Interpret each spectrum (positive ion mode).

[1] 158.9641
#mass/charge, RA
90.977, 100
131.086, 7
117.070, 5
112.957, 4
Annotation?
Likely inorganic or metal-containing ion. Elutes at 1231 s.

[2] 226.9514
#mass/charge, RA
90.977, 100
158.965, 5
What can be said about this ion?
Reads as salt cluster ion (C3HO4F3Na3+). Elutes at 1226 s.

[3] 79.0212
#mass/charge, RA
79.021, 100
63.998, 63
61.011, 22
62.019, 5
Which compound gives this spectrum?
C2H6OS, seen as [M+H]+; assigned to Dimethyl sulfoxide, C[S+](C)[O-]. Elutes at 1235 s.
Assigned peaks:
- 61.011 C2H5S+ (H2O lost)
- 79.021 precursor
Candidates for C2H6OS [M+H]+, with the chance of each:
- Dimethyl sulfoxide, C[S+](C)[O-] 0.90
- other 0.10

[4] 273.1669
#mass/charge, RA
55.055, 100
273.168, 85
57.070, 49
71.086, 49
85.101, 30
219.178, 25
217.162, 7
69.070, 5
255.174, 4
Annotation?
Ranked ion formulas (unconfirmed): C18H25S+ (78% of fragment height); C12H26NaO5+ (73% of fragment height). Low-mass fragments fit 85.101 C6H13+, 71.086 C5H11+, 69.070 C5H9+, 57.070 C4H9+, 55.055 C4H7+. Elutes at 1239 s.

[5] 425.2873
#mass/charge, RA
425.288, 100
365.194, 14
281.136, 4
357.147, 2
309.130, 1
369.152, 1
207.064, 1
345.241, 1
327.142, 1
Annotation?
Composition C22H42NaO6+; not identified further. This ion alone may not settle the call. Elutes at 1233 s.

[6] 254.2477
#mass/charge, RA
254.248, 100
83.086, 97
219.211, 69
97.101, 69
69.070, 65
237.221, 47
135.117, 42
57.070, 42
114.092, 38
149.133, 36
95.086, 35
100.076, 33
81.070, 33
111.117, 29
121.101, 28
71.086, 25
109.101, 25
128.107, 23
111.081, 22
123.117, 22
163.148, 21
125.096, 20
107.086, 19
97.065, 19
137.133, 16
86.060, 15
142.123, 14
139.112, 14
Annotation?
C16H32NO+; most likely C16H31NO as [M+H]+. No structure assigned. Class: Fatty Acyls. Elutes at 1237 s.
Assigned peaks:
- 57.070 C4H9+ (C12H23NO lost)
- 69.070 C5H9+ (C11H23NO lost)
- 71.086 C5H11+ (C11H21NO lost)
- 81.070 C6H9+ (C10H23NO lost)
- 83.086 C6H11+ (C10H21NO lost)
- 86.060 C4H8NO+ (C12H24 lost)
- 95.086 C7H11+ (C9H21NO lost)
- 97.065 C6H9O+ (C10H23N lost)
- 97.101 C7H13+ (C9H19NO lost)
- 100.076 C5H10NO+ (C11H22 lost)
- 107.086 C8H11+ (C8H21NO lost)
- 109.101 C8H13+ (C8H19NO lost)
- 111.081 C7H11O+ (C9H21N lost)
- 111.117 C8H15+ (C8H17NO lost)
- 114.092 C6H12NO+ (C10H20 lost)
- 121.101 C9H13+ (C7H19NO lost)
- 123.117 C9H15+ (C7H17NO lost)
- 125.096 C8H13O+ (C8H19N lost)
- 128.107 C7H14NO+ (C9H18 lost)
- 135.117 C10H15+ (C6H17NO lost)
- 137.133 C10H17+ (C6H15NO lost)
- 139.112 C9H15O+ (C7H17N lost)
- 142.123 C8H16NO+ (C8H16 lost)
- 219.211 C16H27+ (H2O + NH3 lost)
- 237.221 C16H29O+ (NH3 lost)
- 254.248 precursor

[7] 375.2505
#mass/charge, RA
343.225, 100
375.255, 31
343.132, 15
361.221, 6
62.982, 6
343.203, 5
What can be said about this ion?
Tentative composition C21H36NaO4+. Elutes at 1229 s.
Assigned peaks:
- 343.225 C20H32NaO3+ (CH4O lost)
- 375.255 precursor

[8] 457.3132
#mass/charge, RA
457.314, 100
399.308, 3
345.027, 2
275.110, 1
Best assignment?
Tentative composition C23H46NaO7+. Class: Carboxylic acids and derivatives. Elutes at 1231 s.
Assigned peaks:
- 275.110 C10H20NaO7+ (C13H26 lost)
- 399.308 C21H44NaO5+ (C2H2O2 lost)
- 457.314 precursor
Candidates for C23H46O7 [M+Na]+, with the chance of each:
- CCCCCCCCCCCCCOCCOCCOCCOCCOCC(=O)O 0.28
- other 0.72

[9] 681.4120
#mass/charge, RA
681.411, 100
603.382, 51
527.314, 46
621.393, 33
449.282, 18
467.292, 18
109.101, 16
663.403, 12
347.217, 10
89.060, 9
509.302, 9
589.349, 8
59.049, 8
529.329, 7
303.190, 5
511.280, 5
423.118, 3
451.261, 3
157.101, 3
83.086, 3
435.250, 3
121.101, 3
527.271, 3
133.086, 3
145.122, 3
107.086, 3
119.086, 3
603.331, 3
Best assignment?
Tentatively Fucoxanthin, CC(=O)OC1CC(C)(C)C(=C=CC(C)=CC=CC(C)=CC=CC=C(C)C=CC=C(C)C(=O)CC23OC2(C)CC(O)CC3(C)C)C(C)(O)C1 (C42H58O6, [M+Na]+). Class: Prenol lipids. Elutes at 1232 s.
Assigned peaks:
- 59.049 C3H7O+
- 83.086 C6H11+
- 107.086 C8H11+
- 109.101 C8H13+
- 119.086 C9H11+
- 121.101 C9H13+
- 145.122 C8H17O2+
- 157.101 C12H13+
- 435.250 C26H36NaO4+
- 449.282 C31H38NaO+
- 451.261 C30H36NaO2+
- 467.292 C31H40NaO2+
- 509.302 C33H42NaO3+ (C9H16O3 lost)
- 527.314 C33H44NaO4+ (C9H14O2 lost)
- 529.329 C33H46NaO4+ (C9H12O2 lost)
- 589.349 C35H50NaO6+ (C7H8 lost)
- 621.393 C40H54NaO4+ (C2H4O2 lost)
- 663.403 C42H56NaO5+ (H2O lost)
- 681.411 precursor
Candidates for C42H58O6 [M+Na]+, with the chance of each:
- Fucoxanthin, CC(=O)OC1CC(C)(C)C(=C=CC(C)=CC=CC(C)=CC=CC=C(C)C=CC=C(C)C(=O)CC23OC2(C)CC(O)CC3(C)C)C(C)(O)C1 0.56
- other 0.44

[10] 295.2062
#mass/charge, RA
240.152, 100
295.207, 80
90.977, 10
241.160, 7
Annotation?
C16H32NaOS+; most likely C16H32OS as [M+Na]+. No structure assigned. This ion alone may not settle the call. Elutes at 1235 s.
Assigned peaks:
- 241.160 C12H26NaOS+ (C4H6 lost)
- 295.207 precursor

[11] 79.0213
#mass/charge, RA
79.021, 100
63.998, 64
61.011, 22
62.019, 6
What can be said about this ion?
C2H6OS, seen as [M+H]+; assigned to Dimethyl sulfoxide, C[S+](C)[O-]. Elutes at 1225 s.
Assigned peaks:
- 61.011 C2H5S+ (H2O lost)
- 79.021 precursor
Candidates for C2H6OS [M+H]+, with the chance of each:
- Dimethyl sulfoxide, C[S+](C)[O-] 0.90
- other 0.10

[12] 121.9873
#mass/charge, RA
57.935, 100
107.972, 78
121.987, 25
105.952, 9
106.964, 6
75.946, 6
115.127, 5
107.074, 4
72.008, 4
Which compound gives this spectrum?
Likely inorganic or metal-containing ion. Elutes at 1233 s.

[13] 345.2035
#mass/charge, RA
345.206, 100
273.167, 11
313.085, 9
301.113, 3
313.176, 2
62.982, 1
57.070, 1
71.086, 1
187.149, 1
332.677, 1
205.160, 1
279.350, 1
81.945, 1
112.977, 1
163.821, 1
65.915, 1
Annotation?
Tentative composition C19H30NaO4+. This ion alone may not settle the call. Elutes at 1225 s.

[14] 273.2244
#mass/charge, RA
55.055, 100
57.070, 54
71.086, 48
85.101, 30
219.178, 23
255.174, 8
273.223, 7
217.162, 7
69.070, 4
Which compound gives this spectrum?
C16H33OS+; most likely C16H32OS as [M+H]+. No structure assigned. Elutes at 1236 s.
Assigned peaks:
- 55.055 C4H7+
- 57.070 C4H9+
- 69.070 C5H9+
- 71.086 C5H11+
- 85.101 C6H13+ (C10H20OS lost)
- 217.162 C12H25OS+ (C4H8 lost)
- 219.178 C12H27OS+ (C4H6 lost)
- 273.223 precursor

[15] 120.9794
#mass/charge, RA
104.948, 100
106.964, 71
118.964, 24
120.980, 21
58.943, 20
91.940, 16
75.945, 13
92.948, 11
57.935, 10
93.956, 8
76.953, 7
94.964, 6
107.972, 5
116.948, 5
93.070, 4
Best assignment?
Likely inorganic or metal-containing ion. Elutes at 1239 s.

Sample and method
Instrument: Q Exactive HF
Study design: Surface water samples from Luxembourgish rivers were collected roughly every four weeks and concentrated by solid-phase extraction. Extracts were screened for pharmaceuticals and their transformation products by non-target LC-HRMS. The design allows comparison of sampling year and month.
Setting: river, Luxembourg monitoring
Material: river surface water
Method: LC-HRMS Q Exactive HF, positive mode
Extract: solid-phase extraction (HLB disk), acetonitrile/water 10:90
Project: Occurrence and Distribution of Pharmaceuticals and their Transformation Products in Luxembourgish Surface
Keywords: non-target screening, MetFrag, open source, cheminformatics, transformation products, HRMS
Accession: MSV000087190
